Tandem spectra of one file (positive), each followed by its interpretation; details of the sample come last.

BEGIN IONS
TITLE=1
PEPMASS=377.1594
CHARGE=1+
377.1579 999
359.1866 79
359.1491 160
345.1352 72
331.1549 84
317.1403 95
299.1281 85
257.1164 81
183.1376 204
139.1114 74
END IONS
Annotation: The ion is C20H25O7+. This scan alone may not settle the call. It comes off at 357 s.

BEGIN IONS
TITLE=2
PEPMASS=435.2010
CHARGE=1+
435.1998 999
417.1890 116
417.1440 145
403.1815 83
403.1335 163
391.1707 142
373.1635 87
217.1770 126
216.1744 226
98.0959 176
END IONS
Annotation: Ion formula probably C23H31O8+. It comes off at 358 s.

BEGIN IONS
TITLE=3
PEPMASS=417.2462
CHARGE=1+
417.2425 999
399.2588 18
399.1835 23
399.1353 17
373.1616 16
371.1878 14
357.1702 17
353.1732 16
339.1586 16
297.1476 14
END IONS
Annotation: The ion is C19H38NaO8+. Another ion of the same compound would help confirm this. It comes off at 359 s.

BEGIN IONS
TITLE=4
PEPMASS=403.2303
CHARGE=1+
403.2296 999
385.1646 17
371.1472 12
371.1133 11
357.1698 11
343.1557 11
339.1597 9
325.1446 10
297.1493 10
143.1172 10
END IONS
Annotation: The ion is C18H36NaO8+. This scan alone may not settle the call. It comes off at 359 s.

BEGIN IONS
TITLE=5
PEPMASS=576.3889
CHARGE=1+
576.3915 249 C33H54NO7+ (precursor)
559.3790 202
558.3777 999 C33H52NO6+ (loss of H2O)
540.3669 115 C33H50NO5+ (loss of 2 H2O)
490.3124 79
428.0841 26
301.0499 21
166.1221 265 C10H16NO+
132.0655 62 C5H10NO3+
114.0545 73 C5H8NO2+
END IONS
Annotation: Ion formula probably C33H54NO7+. (p = 0.76). It comes off at 361 s.

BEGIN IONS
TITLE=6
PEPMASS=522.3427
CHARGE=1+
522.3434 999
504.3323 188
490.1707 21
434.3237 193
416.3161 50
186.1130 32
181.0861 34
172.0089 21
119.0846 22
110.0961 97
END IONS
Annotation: Small ions: 119.0846 C9H11+, 110.0961 C7H12N+. No formula scored well. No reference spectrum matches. It comes off at 363 s.

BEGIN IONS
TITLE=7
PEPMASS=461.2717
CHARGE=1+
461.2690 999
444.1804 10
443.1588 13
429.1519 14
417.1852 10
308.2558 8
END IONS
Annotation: Ion formula probably C27H41O4S+. Another ion of the same compound would help confirm this. It comes off at 365 s.

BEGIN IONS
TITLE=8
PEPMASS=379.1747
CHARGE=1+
379.1727 999 C20H27O7+ (precursor)
361.1638 141 C20H25O6+ (loss of H2O)
347.1478 137 C19H23O6+ (loss of CH4O)
347.1080 173
333.1691 124 C19H25O5+ (loss of CH2O2)
329.1375 98 C19H21O5+ (loss of CH6O2)
319.1541 132
315.1584 112 C19H23O4+ (loss of CH2O2 + H2O)
301.1426 124 C18H21O4+ (loss of C2H6O3)
283.1317 106 C18H19O3+ (loss of C2H8O4)
END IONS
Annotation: C20H27O7+; most likely C20H26O7 as [M+H]+. No structure assigned. (p = 0.95). It comes off at 370 s.

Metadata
Source given for the study: environmental samples
Mass spectrometer: LTQ Orbitrap Elite
Study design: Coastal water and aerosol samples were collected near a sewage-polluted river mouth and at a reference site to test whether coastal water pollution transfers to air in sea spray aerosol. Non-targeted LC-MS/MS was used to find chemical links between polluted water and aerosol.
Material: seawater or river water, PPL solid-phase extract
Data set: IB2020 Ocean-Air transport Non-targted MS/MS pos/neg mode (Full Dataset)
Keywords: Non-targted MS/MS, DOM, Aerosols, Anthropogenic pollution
